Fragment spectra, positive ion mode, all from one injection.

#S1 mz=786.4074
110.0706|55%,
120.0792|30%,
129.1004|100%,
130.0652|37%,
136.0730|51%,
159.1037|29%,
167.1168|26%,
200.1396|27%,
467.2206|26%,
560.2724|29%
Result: Small ions: 130.0652 C9H8N+. Retention time: 344 s.

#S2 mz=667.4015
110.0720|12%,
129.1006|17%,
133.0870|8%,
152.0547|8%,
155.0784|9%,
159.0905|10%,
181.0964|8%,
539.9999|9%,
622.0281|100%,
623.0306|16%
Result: Small ions: 159.0905 C10H11N2+. Retention time: 345 s.

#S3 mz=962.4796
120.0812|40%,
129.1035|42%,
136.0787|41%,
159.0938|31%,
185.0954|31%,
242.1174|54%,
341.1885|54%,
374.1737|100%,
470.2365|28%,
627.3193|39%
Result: No annotation. Retention time: 354 s.

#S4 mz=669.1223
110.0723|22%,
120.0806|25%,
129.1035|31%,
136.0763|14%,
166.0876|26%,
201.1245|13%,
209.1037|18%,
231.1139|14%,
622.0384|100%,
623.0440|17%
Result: Unknown. Retention time: 355 s.

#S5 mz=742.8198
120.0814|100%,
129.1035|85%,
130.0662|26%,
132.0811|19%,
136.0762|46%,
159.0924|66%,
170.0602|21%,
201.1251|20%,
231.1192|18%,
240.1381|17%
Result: Small ions: 132.0811 C9H10N+. Retention time: 356 s.

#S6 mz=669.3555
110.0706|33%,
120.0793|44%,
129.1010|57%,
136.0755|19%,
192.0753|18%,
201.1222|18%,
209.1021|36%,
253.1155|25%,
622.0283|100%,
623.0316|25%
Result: Small ions: 136.0755 C8H10NO+. Retention time: 357 s.

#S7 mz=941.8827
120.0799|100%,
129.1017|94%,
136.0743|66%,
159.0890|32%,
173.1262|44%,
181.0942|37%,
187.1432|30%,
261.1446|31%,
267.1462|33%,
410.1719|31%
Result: No confident match or formula. Retention time: 357 s.

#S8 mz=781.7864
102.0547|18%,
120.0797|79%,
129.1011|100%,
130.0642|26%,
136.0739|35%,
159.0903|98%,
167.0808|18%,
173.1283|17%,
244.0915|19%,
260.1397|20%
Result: Small ions: 159.0903 C10H11N2+, 130.0642 C9H8N+, 102.0547 C4H8NO2+. Retention time: 359 s.

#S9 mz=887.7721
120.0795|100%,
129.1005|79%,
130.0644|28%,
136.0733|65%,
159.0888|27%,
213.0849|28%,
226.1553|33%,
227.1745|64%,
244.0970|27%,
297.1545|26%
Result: Small ions: 130.0644 C9H8N+. Retention time: 364 s.

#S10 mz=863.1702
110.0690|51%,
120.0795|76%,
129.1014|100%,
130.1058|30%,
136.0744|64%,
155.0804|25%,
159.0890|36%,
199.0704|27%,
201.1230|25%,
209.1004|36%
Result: Not annotated. Retention time: 364 s.

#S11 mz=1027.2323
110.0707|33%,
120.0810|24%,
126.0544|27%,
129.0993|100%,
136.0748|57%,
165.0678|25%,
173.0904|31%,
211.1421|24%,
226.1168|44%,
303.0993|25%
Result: Not annotated. Retention time: 364 s.

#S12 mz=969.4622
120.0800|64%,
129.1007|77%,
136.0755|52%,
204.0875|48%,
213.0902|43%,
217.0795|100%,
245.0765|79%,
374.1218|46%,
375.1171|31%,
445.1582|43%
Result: Small ions: 136.0755 C8H10NO+. Retention time: 368 s.

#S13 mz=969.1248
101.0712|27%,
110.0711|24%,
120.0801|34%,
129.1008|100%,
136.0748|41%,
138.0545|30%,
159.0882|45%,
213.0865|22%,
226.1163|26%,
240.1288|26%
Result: Small ions: 101.0712 C4H9N2O+. Retention time: 371 s.

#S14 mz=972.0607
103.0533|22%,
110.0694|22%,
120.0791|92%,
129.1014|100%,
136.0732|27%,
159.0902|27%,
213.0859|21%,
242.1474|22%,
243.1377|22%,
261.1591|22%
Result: Small ions: 159.0902 C10H11N2+, 103.0533 C8H7+. Retention time: 380 s.

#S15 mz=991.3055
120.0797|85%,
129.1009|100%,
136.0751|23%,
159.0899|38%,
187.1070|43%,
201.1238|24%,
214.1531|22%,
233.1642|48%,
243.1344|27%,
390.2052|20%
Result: Not annotated. Retention time: 380 s.

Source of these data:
Organism or sample type: Homo sapiens
Instrument: maXis
Preparation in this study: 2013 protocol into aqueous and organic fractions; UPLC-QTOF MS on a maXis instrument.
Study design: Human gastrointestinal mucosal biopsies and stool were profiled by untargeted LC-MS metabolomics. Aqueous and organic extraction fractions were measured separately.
This injection: material: gastrointestinal mucosal biopsy or stool; method: aqueous extract, maXis
Project: Human dataset
